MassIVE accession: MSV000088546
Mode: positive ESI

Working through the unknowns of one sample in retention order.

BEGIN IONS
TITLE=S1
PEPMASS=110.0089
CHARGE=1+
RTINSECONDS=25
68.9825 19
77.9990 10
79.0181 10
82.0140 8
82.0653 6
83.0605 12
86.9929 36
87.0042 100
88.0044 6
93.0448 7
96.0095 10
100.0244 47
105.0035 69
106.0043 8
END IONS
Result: Reads as magnesium adduct ion (MgC3H4NO2+).

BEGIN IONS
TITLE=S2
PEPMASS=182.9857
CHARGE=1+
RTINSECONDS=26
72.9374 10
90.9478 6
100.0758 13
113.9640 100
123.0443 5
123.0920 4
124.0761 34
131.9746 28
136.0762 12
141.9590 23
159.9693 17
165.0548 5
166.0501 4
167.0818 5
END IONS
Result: Likely inorganic or metal-containing ion.

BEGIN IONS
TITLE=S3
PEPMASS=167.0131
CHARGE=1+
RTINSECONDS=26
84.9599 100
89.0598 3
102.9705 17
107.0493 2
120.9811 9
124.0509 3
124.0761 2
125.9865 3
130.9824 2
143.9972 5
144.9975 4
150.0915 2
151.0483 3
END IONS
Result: Likely inorganic or metal-containing ion.

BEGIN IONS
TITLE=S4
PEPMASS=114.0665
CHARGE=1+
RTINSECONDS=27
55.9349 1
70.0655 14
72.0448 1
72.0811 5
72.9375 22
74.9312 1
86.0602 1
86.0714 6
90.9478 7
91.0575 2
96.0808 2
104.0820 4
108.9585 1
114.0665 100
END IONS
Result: Ion formula C4H8N3O+; adduct and structure open.

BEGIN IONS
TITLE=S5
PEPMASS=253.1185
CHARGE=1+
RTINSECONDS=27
80.9481 45
82.9450 4
90.9767 8
91.8891 3
102.1189 2
104.0330 3
120.0811 100 C8H10N+
121.0845 12
131.9747 3
135.0034 4
213.9231 3
220.7445 3
226.8297 3
END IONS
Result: [M+H]+ of C12H16N2O4; probably H-Phe-Ser-OH, NC(Cc1ccccc1)C(=O)NC(CO)C(=O)O or a near isomer. Class: Carboxylic acids and derivatives.
Ranked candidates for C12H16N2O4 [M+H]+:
  0.73 H-Phe-Ser-OH, NC(Cc1ccccc1)C(=O)NC(CO)C(=O)O
  0.27 other

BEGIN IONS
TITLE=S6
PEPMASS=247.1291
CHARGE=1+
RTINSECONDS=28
55.0548 4
72.0811 100 C4H10N+ valine immonium
73.0844 4
80.9480 9
84.0446 38 C4H6NO+
118.0865 75 C5H12NO2+
119.0900 4
130.0503 15 C5H8NO3+
156.1020 6 C8H14NO2+ loss of C2H5NO3
184.0973 23 C9H14NO3+ loss of CH5NO2
185.1010 2
224.9276 3
230.1026 13 C10H16NO5+ loss of NH3
247.1291 17 precursor
END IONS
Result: [M+H]+ of C10H18N2O5, probably gamma-glutamylvaline, CC(C)C(NC(=O)CCC(N)C(=O)O)C(=O)O.
Ranked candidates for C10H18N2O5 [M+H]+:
  0.70 gamma-glutamylvaline, CC(C)C(NC(=O)CCC(N)C(=O)O)C(=O)O
  0.04 2-amino-5-[[(1S)-1-carboxybutyl]amino]-5-oxopentanoic acid, CCCC(NC(=O)CCC(N)C(=O)O)C(=O)O
  0.26 other

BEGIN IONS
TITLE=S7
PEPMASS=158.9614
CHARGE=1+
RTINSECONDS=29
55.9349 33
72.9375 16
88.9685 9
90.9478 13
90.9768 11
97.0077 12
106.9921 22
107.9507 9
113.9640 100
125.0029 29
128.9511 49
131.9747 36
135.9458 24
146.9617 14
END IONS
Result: Likely inorganic or metal-containing ion.

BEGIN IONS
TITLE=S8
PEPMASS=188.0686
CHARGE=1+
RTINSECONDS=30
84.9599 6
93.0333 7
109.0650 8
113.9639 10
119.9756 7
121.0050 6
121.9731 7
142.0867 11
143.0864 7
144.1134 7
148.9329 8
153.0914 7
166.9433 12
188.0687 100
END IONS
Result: Best ion formula, uncertain: C9H11NNaO2+. Another ion of the same compound would help confirm this.

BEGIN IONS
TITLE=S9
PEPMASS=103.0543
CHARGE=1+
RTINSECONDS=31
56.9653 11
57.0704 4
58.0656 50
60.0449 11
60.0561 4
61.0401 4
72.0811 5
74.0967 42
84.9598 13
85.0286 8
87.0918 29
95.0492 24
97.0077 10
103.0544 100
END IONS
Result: Ion formula C8H7+; adduct and structure open. May be an in-source fragment.

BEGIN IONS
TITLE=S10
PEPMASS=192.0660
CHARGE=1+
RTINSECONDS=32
94.0652 33 C6H8N+ loss of C4H2O3
99.0077 13 C4H3O3+ loss of C6H7N
104.0497 12 C7H6N+ loss of C3H4O3
129.0186 25
132.0448 8 C8H6NO+ loss of C2H4O2
135.0445 15 C8H7O2+ loss of C2H3NO
139.0030 10
146.0275 9
146.0605 100 C9H8NO+ loss of CH2O2
147.0637 14
150.0552 27 C8H8NO2+ loss of C2H2O
157.0135 14
174.0551 43 C10H8NO2+ loss of H2O
192.0662 13 precursor
END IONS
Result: C10H10NO3+; most likely C10H9NO3 as [M+H]+. No structure assigned.

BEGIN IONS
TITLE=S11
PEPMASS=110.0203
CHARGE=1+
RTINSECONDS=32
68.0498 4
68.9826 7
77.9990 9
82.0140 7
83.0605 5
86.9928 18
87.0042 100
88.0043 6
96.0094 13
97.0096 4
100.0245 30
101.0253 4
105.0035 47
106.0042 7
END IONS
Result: Reads as magnesium adduct ion (MgC2H4N3O+).

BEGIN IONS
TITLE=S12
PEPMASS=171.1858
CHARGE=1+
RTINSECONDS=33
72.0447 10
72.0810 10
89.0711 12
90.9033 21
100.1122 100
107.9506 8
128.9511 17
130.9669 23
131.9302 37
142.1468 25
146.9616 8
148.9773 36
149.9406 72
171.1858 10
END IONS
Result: C10H23N2+; most likely C10H22N2 as [M+H]+. No structure assigned. Some main peaks are unassigned, so the spectrum may be mixed.

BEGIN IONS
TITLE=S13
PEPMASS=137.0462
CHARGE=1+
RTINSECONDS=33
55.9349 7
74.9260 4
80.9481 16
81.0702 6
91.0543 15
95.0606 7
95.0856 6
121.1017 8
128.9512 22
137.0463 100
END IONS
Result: Ion formula C5H5N4O+; adduct and structure open. A better scan would help confirm this.

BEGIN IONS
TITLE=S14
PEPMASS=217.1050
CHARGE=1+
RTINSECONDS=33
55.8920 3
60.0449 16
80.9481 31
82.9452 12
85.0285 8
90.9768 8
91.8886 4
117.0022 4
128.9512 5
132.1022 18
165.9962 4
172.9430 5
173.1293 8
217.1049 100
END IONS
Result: Best ion formula, uncertain: C8H18NaO5+.

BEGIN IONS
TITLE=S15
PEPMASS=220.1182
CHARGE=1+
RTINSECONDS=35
58.0657 23 C3H8N+
85.0650 7 C5H9O+
90.0551 100 C3H8NO2+
90.9768 35
91.0543 7 C7H7+
98.0238 6 C4H4NO2+
116.0346 15 C4H6NO3+
119.0496 25 C8H7O+
124.0762 9 C7H10NO+ loss of C2H8O4
163.0392 8
178.1230 23
184.0971 22 C9H14NO3+ loss of 2 H2O
202.1079 35 C9H16NO4+ loss of H2O
220.1184 52 precursor
END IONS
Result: [M+H]+ of C9H17NO5, probably pantothenic acid, CC(C)(CO)C(O)C(=O)NCCC(=O)O.
Ranked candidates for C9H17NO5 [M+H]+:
  0.85 pantothenic acid, CC(C)(CO)C(O)C(=O)NCCC(=O)O
  0.15 other
